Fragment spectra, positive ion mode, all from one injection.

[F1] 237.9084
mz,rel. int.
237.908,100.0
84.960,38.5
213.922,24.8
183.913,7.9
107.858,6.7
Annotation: Likely inorganic or metal-containing ion. A better scan would help confirm this. Eluted at 906 s.

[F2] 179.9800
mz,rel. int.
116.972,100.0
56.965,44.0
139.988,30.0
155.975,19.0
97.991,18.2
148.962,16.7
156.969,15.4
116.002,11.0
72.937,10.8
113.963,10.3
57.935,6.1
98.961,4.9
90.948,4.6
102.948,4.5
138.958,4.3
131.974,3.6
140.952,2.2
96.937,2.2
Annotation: Likely inorganic or metal-containing ion. Eluted at 873 s.

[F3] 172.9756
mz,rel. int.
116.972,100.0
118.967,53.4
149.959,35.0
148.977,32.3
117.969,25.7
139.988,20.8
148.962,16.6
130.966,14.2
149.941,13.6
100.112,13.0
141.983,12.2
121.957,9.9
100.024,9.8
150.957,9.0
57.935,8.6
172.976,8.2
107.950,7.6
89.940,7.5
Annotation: Precursor loses C2H2O to 130.966. Eluted at 836 s.

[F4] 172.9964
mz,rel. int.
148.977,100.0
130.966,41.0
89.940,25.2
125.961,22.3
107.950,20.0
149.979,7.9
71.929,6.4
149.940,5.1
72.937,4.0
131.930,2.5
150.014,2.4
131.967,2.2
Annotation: Likely inorganic or metal-containing ion. Eluted at 855 s.

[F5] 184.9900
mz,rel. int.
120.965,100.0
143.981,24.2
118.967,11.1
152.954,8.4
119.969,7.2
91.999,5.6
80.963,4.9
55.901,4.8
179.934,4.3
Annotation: Likely inorganic or metal-containing ion. Eluted at 781 s.

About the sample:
Mass spectrometer: Q Exactive
This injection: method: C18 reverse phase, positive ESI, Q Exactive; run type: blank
Title: ABX 3D Mouse Plates 17-21
